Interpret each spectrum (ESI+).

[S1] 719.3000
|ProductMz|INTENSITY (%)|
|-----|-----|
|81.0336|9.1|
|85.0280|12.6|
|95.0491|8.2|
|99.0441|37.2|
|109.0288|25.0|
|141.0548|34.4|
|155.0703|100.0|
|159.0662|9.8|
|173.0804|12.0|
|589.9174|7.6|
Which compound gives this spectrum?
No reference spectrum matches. No formula scored well. Low-mass fragments fit 155.0703 C8H11O3+, 141.0548 C7H9O3+, 109.0288 C6H5O2+, 99.0441 C5H7O2+, 95.0491 C6H7O+, 85.0280 C4H5O2+, 81.0336 C5H5O+. Observed at 4.9 min.

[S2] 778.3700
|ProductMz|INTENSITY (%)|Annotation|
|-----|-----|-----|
|81.0337|13.7|C5H5O+|
|95.0491|15.9|C6H7O+|
|97.0285|5.3|C5H5O2+|
|99.0443|24.5|C5H7O2+|
|109.0285|11.3|C6H5O2+|
|111.0442|5.1|C6H7O2+|
|127.0755|5.8|C7H11O2+|
|141.0545|23.2|C7H9O3+|
|155.0703|100.0|C8H11O3+|
|173.0804|7.0|C8H13O4+|
What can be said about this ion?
Best ion formula, uncertain: C32H60NO20+. (p = 0.66). Observed at 4.9 min.

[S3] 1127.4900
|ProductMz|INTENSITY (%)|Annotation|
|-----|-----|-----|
|81.0337|11.2|C5H5O+|
|85.0285|7.4|C4H5O2+|
|95.0492|10.4|C6H7O+|
|99.0441|19.0|C5H7O2+|
|111.0438|7.4|C6H7O2+|
|141.0545|20.0|C7H9O3+|
|155.0704|100.0|C8H11O3+|
|159.0654|9.4|C7H11O4+|
|173.0814|12.1|C8H13O4+|
|191.0916|7.0|C8H15O5+|
Which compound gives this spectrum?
Tentatively Demethyl chromomycin A4, COC(C(=O)C(O)C(C)O)C1Cc2cc3cc(OC4CC(OC5CC(O)C(OC)C(C)O5)C(OC(C)=O)C(C)O4)c(C)c(O)c3c(O)c2C(=O)C1OC1CC(OC2CC(OC3CC(C)(O)C(O)C(C)O3)C(O)C(C)O2)C(O)CO1 or a related isomer (C54H78O25, [M+H]+). (p = 0.51). Observed at 4.9 min.

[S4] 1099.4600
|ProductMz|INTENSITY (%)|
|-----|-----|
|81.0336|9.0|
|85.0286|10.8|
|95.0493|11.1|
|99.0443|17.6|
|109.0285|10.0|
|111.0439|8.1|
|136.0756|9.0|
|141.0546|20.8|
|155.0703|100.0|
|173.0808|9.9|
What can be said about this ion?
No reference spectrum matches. No formula scored well. Low-mass fragments fit 155.0703 C8H11O3+, 141.0546 C7H9O3+, 136.0756 C8H10NO+, 111.0439 C6H7O2+, 109.0285 C6H5O2+, 99.0443 C5H7O2+, 95.0493 C6H7O+, 85.0286 C4H5O2+, 81.0336 C5H5O+. Observed at 4.9 min.

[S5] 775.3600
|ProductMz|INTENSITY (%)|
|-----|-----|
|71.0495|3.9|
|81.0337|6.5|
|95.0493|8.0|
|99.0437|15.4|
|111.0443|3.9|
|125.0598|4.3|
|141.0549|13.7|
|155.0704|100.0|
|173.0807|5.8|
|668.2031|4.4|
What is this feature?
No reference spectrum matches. No formula scored well. Low-mass fragments fit 155.0704 C8H11O3+, 141.0549 C7H9O3+, 95.0493 C6H7O+, 81.0337 C5H5O+. Observed at 4.8 min.

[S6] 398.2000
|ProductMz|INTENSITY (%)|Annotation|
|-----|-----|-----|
|75.0444|11.1|C3H7O2+|
|81.0336|27.4|C5H5O+|
|95.0492|21.0|C6H7O+|
|99.0441|33.5|C5H7O2+|
|109.0284|10.3|C6H5O2+|
|111.0442|20.7|C6H7O2+|
|127.0753|12.6|C7H11O2+|
|141.0549|22.5|C7H9O3+|
|155.0706|100.0|C8H11O3+|
|173.0809|31.2|C8H13O4+|
Identity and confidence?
Likely formula C16H28O10 ([M+NH4]+, ion C16H32NO10+). (p = 0.82). Observed at 4.9 min.

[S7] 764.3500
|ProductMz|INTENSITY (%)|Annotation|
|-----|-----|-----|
|81.0338|14.8|C5H5O+|
|95.0493|7.6|C6H7O+|
|99.0441|26.7|C5H7O2+|
|125.0599|6.8|C7H9O2+|
|127.0393|6.5|C6H7O3+|
|141.0544|22.0|C7H9O3+|
|155.0703|100.0|C8H11O3+|
|156.0730|7.0||
|159.0655|8.0|C7H11O4+|
|173.0811|7.5|C8H13O4+|
Identity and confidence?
Likely formula C31H54O20 ([M+NH4]+, ion C31H58NO20+). (p = 0.85). Observed at 4.9 min.

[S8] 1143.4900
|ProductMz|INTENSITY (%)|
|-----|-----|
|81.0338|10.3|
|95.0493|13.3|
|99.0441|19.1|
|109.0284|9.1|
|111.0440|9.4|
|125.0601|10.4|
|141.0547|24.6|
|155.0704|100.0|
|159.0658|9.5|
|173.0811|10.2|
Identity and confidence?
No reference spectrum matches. No formula scored well. Low-mass fragments fit 155.0704 C8H11O3+, 141.0547 C7H9O3+, 125.0601 C7H9O2+, 111.0440 C6H7O2+, 109.0284 C6H5O2+, 99.0441 C5H7O2+, 95.0493 C6H7O+, 81.0338 C5H5O+. Observed at 4.8 min.

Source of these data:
Source: Homo sapiens
Mass spectrometer: Q Exactive
Preparation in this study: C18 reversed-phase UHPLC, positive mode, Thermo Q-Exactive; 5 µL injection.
Time: 16:00
Method: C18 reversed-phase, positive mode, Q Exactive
Project: SEED - - part 1 Jan 2018
